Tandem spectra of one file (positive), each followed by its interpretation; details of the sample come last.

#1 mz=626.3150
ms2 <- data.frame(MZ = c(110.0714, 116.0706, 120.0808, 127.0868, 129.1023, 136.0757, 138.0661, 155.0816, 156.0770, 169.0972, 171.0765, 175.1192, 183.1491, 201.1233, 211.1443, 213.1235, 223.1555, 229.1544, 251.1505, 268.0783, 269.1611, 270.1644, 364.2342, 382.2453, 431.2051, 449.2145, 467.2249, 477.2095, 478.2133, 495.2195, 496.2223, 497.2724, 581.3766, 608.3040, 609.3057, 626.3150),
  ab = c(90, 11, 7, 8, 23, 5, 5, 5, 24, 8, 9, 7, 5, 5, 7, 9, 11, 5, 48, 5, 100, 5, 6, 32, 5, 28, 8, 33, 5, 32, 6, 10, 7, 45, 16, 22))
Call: Best ion formula, uncertain: C27H44N7O10+. Elutes at 152 s.
Peak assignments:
- 110.0714 = C5H8N3+
- 116.0706 = C5H10NO2+
- 120.0808 = C8H10N+
- 127.0868 = C6H11N2O+
- 129.1023 = C6H13N2O+
- 136.0757 = C8H10NO+
- 138.0661 = C6H8N3O+
- 155.0816 = C7H11N2O2+
- 156.0770 = C6H10N3O2+
- 169.0972 = C8H13N2O2+
- 171.0765 = C7H11N2O3+
- 175.1192 = C6H15N4O2+
- 183.1491 = C10H19N2O+
- 201.1233 = C9H17N2O3+
- 211.1443 = C11H19N2O2+
- 213.1235 = C10H17N2O3+
- 223.1555 = C11H19N4O+
- 229.1544 = C11H21N2O3+
- 251.1505 = C12H19N4O2+
- 269.1611 = C12H21N4O3+
- 467.2249 = C20H31N6O7+
- 477.2095 = C21H29N6O7+
- 495.2195 = C21H31N6O8+
- 497.2724 = C22H37N6O7+
- 608.3040 = C27H42N7O9+ loss of H2O
- 626.3150 = C27H44N7O10+ (precursor)
Ranked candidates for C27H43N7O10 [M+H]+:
- CC(C)CC(NC(=O)C(Cc1cnc[nH]1)NC(=O)C(CCCCNC(=O)CCC(=O)O)NC(=O)CCC(N)C(=O)O)C(=O)O (in silico), p=5%
- CC(C)CC(NC(=O)C(N)CCC(=O)O)C(=O)NC(Cc1cnc[nH]1)C(=O)NC(CC(C)C)C(=O)NC(CC(=O)O)C(=O)O, p=4%
- CCC(C)C(NC(=O)C(Cc1cnc[nH]1)NC(=O)C(CCCCNC(=O)CCC(=O)O)NC(=O)CCC(N)C(=O)O)C(=O)O (in silico), p=3%
- not listed, p=88%

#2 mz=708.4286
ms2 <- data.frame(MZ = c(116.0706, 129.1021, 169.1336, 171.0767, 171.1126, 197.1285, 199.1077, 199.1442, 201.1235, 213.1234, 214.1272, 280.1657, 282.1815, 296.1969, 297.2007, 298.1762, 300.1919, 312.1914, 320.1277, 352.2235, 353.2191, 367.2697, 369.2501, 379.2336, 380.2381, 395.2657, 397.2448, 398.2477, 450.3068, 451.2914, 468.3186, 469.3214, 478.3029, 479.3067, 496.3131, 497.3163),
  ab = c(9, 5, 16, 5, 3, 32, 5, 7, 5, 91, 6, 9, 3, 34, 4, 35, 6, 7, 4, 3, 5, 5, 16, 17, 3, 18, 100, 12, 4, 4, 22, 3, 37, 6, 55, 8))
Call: [M+H]+ of C34H57N7O9; probably CC(C)C(NC(=O)C(NC(=O)C1CCCN1C(=O)C(N)C(C)O)C(C)C)C(=O)NC(C(=O)N1CCCC1C(=O)N1CCCC1C(=O)O)C(C)C or a near isomer. Class: Polypeptides. Elutes at 169 s.
Peak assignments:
- 116.0706 = C5H10NO2+
- 129.1021 = C6H13N2O+
- 169.1336 = C9H17N2O+
- 171.0767 = C7H11N2O3+
- 197.1285 = C10H17N2O2+
- 199.1077 = C9H15N2O3+
- 199.1442 = C10H19N2O2+
- 201.1235 = C9H17N2O3+
- 213.1234 = C10H17N2O3+
- 280.1657 = C14H22N3O3+
- 296.1969 = C15H26N3O3+
- 298.1762 = C14H24N3O4+
- 300.1919 = C14H26N3O4+
- 312.1914 = C15H26N3O4+
- 353.2191 = C17H29N4O4+
- 496.3131 = C24H42N5O6+
Ranked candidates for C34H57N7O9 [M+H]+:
- CC(C)C(NC(=O)C(NC(=O)C1CCCN1C(=O)C(N)C(C)O)C(C)C)C(=O)NC(C(=O)N1CCCC1C(=O)N1CCCC1C(=O)O)C(C)C, p=80%
- not listed, p=20%

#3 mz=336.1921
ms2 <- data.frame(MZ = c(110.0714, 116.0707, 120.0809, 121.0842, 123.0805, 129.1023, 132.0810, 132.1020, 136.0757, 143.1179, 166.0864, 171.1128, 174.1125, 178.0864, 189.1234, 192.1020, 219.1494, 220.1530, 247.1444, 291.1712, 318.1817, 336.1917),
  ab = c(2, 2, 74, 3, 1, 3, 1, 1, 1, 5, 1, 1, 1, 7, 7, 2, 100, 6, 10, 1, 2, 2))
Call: Tentatively Phe-Val-Ala, CC(NC(=O)C(NC(=O)C(N)Cc1ccccc1)C(C)C)C(=O)O or a related isomer (C17H25N3O4, [M+H]+). Elutes at 153 s.
Peak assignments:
- 120.0809 = C8H10N+
- 143.1179 = C7H15N2O+
- 178.0864 = C10H12NO2+
- 189.1234 = C8H17N2O3+
- 219.1494 = C13H19N2O+
- 247.1444 = C14H19N2O2+ loss of C3H7NO2
- 336.1917 = C17H26N3O4+ (precursor)
Ranked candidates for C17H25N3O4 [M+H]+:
- Phe-Val-Ala, CC(NC(=O)C(NC(=O)C(N)Cc1ccccc1)C(C)C)C(=O)O, p=21%
- not listed, p=79%

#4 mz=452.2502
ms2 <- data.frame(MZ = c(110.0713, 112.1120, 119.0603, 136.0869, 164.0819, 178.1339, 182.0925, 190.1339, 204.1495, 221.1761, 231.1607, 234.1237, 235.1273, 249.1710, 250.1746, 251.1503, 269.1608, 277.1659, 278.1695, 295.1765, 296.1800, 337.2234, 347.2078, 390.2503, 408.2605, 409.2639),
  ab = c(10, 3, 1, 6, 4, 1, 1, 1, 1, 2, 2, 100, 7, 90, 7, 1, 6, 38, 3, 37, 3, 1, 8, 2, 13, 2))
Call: Best ion formula, uncertain: C21H34N5O6+. Elutes at 169 s.
Peak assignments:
- 110.0713 = C5H8N3+
- 136.0869 = C7H10N3+
- 164.0819 = C8H10N3O+
- 234.1237 = C12H16N3O2+
- 249.1710 = C13H21N4O+
- 269.1608 = C12H21N4O3+
- 295.1765 = C14H23N4O3+
- 347.2078 = C18H27N4O3+
- 408.2605 = C20H34N5O4+ loss of CO2

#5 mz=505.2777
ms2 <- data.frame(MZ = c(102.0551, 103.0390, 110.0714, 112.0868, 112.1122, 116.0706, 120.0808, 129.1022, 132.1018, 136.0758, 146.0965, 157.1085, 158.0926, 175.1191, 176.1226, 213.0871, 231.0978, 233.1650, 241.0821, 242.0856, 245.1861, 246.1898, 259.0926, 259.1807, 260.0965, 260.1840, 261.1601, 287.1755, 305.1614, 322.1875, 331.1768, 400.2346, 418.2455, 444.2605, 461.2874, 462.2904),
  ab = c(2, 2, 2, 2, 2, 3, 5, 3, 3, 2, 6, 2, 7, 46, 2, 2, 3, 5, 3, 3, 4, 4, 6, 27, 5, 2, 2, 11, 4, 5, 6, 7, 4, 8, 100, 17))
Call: C24H37N6O6+; most likely C24H36N6O6 as [M+H]+. No structure assigned. Elutes at 163 s.
Peak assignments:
- 120.0808 = C8H10N+
- 146.0965 = C10H12N+
- 158.0926 = C6H12N3O2+
- 175.1191 = C6H15N4O2+
- 233.1650 = C14H21N2O+
- 245.1861 = C12H25N2O3+
- 259.0926 = C10H15N2O6+
- 259.1807 = C16H23N2O+
- 287.1755 = C17H23N2O2+
- 322.1875 = C15H24N5O3+
- 331.1768 = C17H23N4O3+
- 400.2346 = C21H30N5O3+
- 418.2455 = C21H32N5O4+ loss of C3H5NO2
- 444.2605 = C23H34N5O4+ loss of CH3NO2
- 461.2874 = C23H37N6O4+ loss of CO2

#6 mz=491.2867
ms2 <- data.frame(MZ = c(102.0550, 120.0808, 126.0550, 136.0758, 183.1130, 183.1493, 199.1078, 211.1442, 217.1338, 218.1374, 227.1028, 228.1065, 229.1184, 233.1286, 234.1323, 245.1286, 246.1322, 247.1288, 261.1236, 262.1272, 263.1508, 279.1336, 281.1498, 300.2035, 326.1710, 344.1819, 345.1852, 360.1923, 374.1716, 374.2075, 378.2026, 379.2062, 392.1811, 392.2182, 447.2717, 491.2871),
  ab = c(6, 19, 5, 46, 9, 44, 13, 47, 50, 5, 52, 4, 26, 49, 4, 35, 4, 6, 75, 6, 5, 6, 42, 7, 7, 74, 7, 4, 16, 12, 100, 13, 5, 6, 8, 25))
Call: C25H39N4O6+; most likely C25H38N4O6 as [M+H]+. No structure assigned. Elutes at 172 s.
Peak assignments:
- 102.0550 = C4H8NO2+
- 120.0808 = C8H10N+
- 126.0550 = C6H8NO2+
- 136.0758 = C8H10NO+
- 183.1130 = C9H15N2O2+
- 183.1493 = C10H19N2O+
- 199.1078 = C9H15N2O3+
- 211.1442 = C11H19N2O2+
- 217.1338 = C13H17N2O+
- 227.1028 = C10H15N2O4+
- 229.1184 = C10H17N2O4+
- 233.1286 = C13H17N2O2+
- 245.1286 = C14H17N2O2+
- 247.1288 = C10H19N2O5+
- 261.1236 = C14H17N2O3+
- 263.1508 = C13H19N4O2+
- 279.1336 = C14H19N2O4+
- 281.1498 = C14H21N2O4+
- 326.1710 = C15H24N3O5+
- 344.1819 = C15H26N3O6+
- 360.1923 = C19H26N3O4+
- 374.1716 = C19H24N3O5+
- 374.2075 = C20H28N3O4+
- 378.2026 = C19H28N3O5+
- 392.1811 = C19H26N3O6+ loss of C6H13N
- 392.2182 = C20H30N3O5+ loss of C5H9NO
- 491.2871 = C25H39N4O6+ (precursor)

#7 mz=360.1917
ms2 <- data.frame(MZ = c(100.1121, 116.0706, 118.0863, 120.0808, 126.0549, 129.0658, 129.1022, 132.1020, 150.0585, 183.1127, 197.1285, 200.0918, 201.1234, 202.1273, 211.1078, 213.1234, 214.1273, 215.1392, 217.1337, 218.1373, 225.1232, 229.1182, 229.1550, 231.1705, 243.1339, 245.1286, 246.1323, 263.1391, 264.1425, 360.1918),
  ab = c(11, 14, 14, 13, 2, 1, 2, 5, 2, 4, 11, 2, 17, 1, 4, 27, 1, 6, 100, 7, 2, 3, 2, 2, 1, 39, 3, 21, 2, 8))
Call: Tentatively Pro-Phe-Pro, O=C(NC(Cc1ccccc1)C(=O)N1CCCC1C(=O)O)C1CCCN1 or a related isomer (C19H25N3O4, [M+H]+). Class: Polypeptides. Elutes at 165 s.
Peak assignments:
- 100.1121 = C6H14N+
- 116.0706 = C5H10NO2+
- 118.0863 = C5H12NO2+
- 120.0808 = C8H10N+
- 132.1020 = C6H14NO2+
- 183.1127 = C9H15N2O2+
- 197.1285 = C10H17N2O2+
- 201.1234 = C9H17N2O3+
- 213.1234 = C10H17N2O3+
- 215.1392 = C10H19N2O3+
- 217.1337 = C13H17N2O+
- 245.1286 = C14H17N2O2+
- 263.1391 = C14H19N2O3+ loss of C5H7NO
- 360.1918 = C19H26N3O4+ (precursor)
Ranked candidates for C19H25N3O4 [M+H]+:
- Pro-Phe-Pro, O=C(NC(Cc1ccccc1)C(=O)N1CCCC1C(=O)O)C1CCCN1, p=28%
- Phe-Pro-Pro, NC(Cc1ccccc1)C(=O)N1CCCC1C(=O)N1CCCC1C(=O)O, p=22%
- not listed, p=50%

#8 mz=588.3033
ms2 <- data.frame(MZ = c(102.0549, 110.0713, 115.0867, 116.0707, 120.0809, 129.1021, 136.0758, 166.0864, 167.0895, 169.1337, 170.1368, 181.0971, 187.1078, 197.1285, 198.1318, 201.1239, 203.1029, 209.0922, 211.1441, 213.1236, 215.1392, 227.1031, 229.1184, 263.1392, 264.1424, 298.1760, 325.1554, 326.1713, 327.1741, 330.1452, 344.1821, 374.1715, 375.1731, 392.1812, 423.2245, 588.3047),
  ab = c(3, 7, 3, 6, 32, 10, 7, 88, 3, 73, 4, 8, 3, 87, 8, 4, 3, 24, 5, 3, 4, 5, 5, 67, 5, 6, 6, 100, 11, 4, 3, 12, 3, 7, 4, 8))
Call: [M+H]+ of C29H41N5O8; probably CC(C)C(NC(=O)C1CCCN1)C(=O)NC(CCC(=O)O)C(=O)N1CCCC1C(=O)NC(Cc1ccccc1)C(=O)O or a near isomer. Class: Polypeptides. Elutes at 186 s.
Peak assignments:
- 110.0713 = C5H8N3+
- 116.0707 = C5H10NO2+
- 120.0809 = C8H10N+
- 129.1021 = C6H13N2O+
- 136.0758 = C8H10NO+
- 166.0864 = C9H12NO2+
- 169.1337 = C9H17N2O+
- 181.0971 = C9H13N2O2+
- 197.1285 = C10H17N2O2+
- 209.0922 = C10H13N2O3+
- 211.1441 = C11H19N2O2+
- 227.1031 = C10H15N2O4+
- 229.1184 = C10H17N2O4+
- 263.1392 = C14H19N2O3+
- 298.1760 = C14H24N3O4+
- 325.1554 = C19H21N2O3+
- 326.1713 = C15H24N3O5+
- 374.1715 = C19H24N3O5+
- 392.1812 = C19H26N3O6+
- 588.3047 = C29H42N5O8+ (precursor)
Ranked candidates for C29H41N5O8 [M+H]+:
- CC(C)C(NC(=O)C1CCCN1)C(=O)NC(CCC(=O)O)C(=O)N1CCCC1C(=O)NC(Cc1ccccc1)C(=O)O, p=79%
- not listed, p=21%

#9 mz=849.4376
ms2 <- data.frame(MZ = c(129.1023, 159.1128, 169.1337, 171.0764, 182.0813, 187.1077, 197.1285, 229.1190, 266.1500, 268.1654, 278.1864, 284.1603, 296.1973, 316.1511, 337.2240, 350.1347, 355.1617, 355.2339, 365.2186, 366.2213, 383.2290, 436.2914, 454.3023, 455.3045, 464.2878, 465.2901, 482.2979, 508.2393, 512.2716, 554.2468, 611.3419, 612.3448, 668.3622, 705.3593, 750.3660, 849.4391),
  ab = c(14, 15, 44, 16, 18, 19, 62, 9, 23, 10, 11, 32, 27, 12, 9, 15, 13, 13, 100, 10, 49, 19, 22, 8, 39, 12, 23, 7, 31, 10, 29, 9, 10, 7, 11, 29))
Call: Low-mass fragments fit 171.0764 C7H11N2O3+, 169.1337 C9H17N2O+, 159.1128 C7H15N2O2+, 129.1023 C6H13N2O+. Elutes at 164 s.

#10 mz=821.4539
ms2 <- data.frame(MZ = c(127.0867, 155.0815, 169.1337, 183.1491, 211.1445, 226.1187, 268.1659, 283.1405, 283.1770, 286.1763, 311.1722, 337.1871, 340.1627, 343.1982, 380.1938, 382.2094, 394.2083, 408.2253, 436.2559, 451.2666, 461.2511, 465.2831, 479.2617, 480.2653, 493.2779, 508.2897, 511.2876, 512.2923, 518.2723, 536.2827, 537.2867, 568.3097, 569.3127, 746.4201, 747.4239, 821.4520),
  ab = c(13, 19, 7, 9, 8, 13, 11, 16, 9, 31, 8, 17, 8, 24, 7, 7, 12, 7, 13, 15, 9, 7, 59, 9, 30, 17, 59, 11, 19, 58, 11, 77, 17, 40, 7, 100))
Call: Mass differences fit C2H5NO2 to 746.4201. Low-mass fragments fit 169.1337 C9H17N2O+, 155.0815 C7H11N2O2+, 127.0867 C6H11N2O+. Elutes at 155 s.

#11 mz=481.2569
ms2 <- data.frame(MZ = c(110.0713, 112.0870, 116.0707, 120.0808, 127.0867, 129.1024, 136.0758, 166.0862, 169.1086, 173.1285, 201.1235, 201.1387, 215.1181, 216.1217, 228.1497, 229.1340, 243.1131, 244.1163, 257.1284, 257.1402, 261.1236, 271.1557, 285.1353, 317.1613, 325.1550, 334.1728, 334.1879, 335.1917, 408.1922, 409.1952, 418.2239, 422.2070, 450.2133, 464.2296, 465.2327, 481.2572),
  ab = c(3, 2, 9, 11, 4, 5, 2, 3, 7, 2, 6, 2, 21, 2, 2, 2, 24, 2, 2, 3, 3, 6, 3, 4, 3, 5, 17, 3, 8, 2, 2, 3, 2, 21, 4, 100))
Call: Best ion formula, uncertain: C25H33N6O4+. Elutes at 168 s.
Peak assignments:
- 110.0713 = C5H8N3+
- 112.0870 = C5H10N3+
- 116.0707 = C5H10NO2+
- 120.0808 = C8H10N+
- 127.0867 = C6H11N2O+
- 129.1024 = C6H13N2O+
- 136.0758 = C8H10NO+
- 166.0862 = C9H12NO2+
- 169.1086 = C7H13N4O+
- 173.1285 = C8H17N2O2+
- 201.1235 = C9H17N2O3+
- 201.1387 = C13H17N2+
- 215.1181 = C13H15N2O+
- 228.1497 = C14H18N3+
- 229.1340 = C14H17N2O+
- 243.1131 = C14H15N2O2+
- 257.1284 = C15H17N2O2+
- 257.1402 = C14H17N4O+
- 261.1236 = C14H17N2O3+
- 271.1557 = C15H19N4O+
- 285.1353 = C15H17N4O2+
- 317.1613 = C16H21N4O3+
- 325.1550 = C19H21N2O3+
- 334.1879 = C16H24N5O3+
- 408.1922 = C23H26N3O4+ loss of C2H7N3
- 418.2239 = C24H28N5O2+ loss of CH5NO2
- 422.2070 = C24H28N3O4+ loss of CH5N3
- 450.2133 = C24H28N5O4+ loss of CH5N
- 464.2296 = C25H30N5O4+ loss of NH3
- 481.2572 = C25H33N6O4+ (precursor)

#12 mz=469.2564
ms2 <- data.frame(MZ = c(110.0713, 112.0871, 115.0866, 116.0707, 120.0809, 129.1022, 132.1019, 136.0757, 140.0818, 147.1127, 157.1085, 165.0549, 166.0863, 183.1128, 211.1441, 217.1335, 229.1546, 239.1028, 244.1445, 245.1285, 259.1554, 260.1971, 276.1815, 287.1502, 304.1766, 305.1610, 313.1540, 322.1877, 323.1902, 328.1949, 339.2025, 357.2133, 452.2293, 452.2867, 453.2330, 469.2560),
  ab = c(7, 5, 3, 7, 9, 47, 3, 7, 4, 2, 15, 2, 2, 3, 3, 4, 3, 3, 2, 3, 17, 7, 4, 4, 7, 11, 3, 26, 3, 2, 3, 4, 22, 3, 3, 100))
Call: Tentatively Arg-Phe-Phe, NC(N)=NCCCC(N)C(=O)NC(Cc1ccccc1)C(=O)NC(Cc1ccccc1)C(=O)O or a related isomer (C24H32N6O4, [M+H]+). Class: Polypeptides. Elutes at 156 s.
Peak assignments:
- 110.0713 = C5H8N3+
- 112.0871 = C5H10N3+
- 115.0866 = C5H11N2O+
- 116.0707 = C5H10NO2+
- 120.0809 = C8H10N+
- 129.1022 = C6H13N2O+
- 132.1019 = C6H14NO2+
- 136.0757 = C8H10NO+
- 140.0818 = C6H10N3O+
- 147.1127 = C6H15N2O2+
- 157.1085 = C6H13N4O+
- 165.0549 = C9H9O3+
- 166.0863 = C9H12NO2+
- 183.1128 = C9H15N2O2+
- 211.1441 = C11H19N2O2+
- 217.1335 = C13H17N2O+
- 229.1546 = C11H21N2O3+
- 239.1028 = C11H15N2O4+
- 244.1445 = C14H18N3O+
- 245.1285 = C14H17N2O2+
- 259.1554 = C14H19N4O+
- 260.1971 = C12H26N3O3+
- 276.1815 = C14H22N5O+
- 287.1502 = C15H19N4O2+
- 304.1766 = C15H22N5O2+
- 305.1610 = C15H21N4O3+
- 313.1540 = C18H21N2O3+
- 322.1877 = C15H24N5O3+
- 339.2025 = C16H27N4O4+
- 452.2293 = C24H30N5O4+ loss of NH3
- 469.2560 = C24H33N6O4+ (precursor)
Ranked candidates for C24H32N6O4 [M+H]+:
- Arg-Phe-Phe, NC(N)=NCCCC(N)C(=O)NC(Cc1ccccc1)C(=O)NC(Cc1ccccc1)C(=O)O, p=39%
- Phe-Arg-Phe, NC(N)=NCCCC(NC(=O)C(N)Cc1ccccc1)C(=O)NC(Cc1ccccc1)C(=O)O, p=5%
- not listed, p=56%

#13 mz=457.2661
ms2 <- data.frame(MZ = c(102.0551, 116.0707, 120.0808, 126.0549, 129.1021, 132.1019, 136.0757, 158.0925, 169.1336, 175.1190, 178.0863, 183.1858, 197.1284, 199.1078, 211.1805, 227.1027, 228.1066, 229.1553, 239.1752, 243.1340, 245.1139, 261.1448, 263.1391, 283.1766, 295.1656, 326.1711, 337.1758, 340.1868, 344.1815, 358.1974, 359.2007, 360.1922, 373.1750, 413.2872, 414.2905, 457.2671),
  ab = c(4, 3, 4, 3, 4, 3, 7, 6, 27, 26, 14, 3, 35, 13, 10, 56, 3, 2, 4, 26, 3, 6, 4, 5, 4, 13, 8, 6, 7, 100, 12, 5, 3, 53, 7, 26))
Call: C21H37N4O7+; most likely C21H36N4O7 as [M+H]+. No structure assigned. Elutes at 157 s.
Peak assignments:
- 120.0808 = C8H10N+
- 136.0757 = C8H10NO+
- 158.0925 = C6H12N3O2+
- 169.1336 = C9H17N2O+
- 175.1190 = C6H15N4O2+
- 178.0863 = C10H12NO2+
- 197.1284 = C10H17N2O2+
- 199.1078 = C9H15N2O3+
- 211.1805 = C12H23N2O+
- 227.1027 = C10H15N2O4+
- 243.1340 = C11H19N2O4+
- 261.1448 = C11H21N2O5+
- 283.1766 = C13H23N4O3+
- 326.1711 = C15H24N3O5+
- 337.1758 = C17H25N2O5+
- 340.1868 = C16H26N3O5+
- 344.1815 = C15H26N3O6+
- 358.1974 = C16H28N3O6+ loss of C5H9NO
- 360.1922 = C19H26N3O4+ loss of C2H11NO3
- 457.2671 = C21H37N4O7+ (precursor)

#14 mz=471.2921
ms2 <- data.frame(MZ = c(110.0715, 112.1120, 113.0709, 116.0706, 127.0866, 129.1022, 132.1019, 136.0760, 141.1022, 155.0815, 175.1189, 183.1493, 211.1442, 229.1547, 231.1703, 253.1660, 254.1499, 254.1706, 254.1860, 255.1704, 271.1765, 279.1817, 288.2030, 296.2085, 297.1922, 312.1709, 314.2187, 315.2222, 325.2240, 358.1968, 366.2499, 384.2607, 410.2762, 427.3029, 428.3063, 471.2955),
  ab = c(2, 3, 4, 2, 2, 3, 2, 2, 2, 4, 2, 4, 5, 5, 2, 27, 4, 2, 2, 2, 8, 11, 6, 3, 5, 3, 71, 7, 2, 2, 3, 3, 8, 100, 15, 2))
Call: Mass differences fit CO2 to 427.3029. Elutes at 169 s.

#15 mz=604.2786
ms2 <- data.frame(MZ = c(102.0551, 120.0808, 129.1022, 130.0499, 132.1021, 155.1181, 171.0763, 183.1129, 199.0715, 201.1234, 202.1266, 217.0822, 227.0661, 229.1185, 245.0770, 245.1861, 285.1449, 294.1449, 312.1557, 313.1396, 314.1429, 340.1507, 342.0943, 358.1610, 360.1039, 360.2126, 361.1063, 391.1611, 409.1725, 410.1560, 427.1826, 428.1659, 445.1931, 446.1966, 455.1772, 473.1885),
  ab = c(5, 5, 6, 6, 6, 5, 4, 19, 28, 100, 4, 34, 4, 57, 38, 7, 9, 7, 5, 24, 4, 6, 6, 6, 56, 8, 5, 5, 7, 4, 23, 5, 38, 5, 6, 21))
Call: Low-mass fragments fit 155.1181 C8H15N2O+, 132.1021 C6H14NO2+, 130.0499 C5H8NO3+, 129.1022 C6H13N2O+, 102.0551 C4H8NO2+. Elutes at 172 s.

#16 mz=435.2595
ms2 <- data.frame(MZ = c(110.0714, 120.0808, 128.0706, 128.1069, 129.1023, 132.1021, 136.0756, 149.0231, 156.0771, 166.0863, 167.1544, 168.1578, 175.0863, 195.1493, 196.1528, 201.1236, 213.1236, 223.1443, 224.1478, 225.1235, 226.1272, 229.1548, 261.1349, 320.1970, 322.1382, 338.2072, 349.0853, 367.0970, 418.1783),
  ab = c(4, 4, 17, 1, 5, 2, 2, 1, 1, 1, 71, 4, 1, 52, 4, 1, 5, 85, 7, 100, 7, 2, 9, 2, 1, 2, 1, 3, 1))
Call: C22H35N4O5+; most likely C22H34N4O5 as [M+H]+. No structure assigned. Elutes at 182 s.
Peak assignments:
- 120.0808 = C8H10N+
- 128.0706 = C6H10NO2+
- 129.1023 = C6H13N2O+
- 167.1544 = C10H19N2+
- 195.1493 = C11H19N2O+
- 213.1236 = C10H17N2O3+
- 223.1443 = C12H19N2O2+
- 225.1235 = C11H17N2O3+
- 261.1349 = C13H17N4O2+

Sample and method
Source: Brevibacillus sp. CF112
Mass spectrometer: Q Exactive
Sample metadata: extract: methanol-water (1:1); method: C18 reverse phase, positive mode, Q Exactive; material: culture supernatant; strain: Brevibacillus sp. CF112; medium: R2A
Study: Populus trees 153 microbial isolates
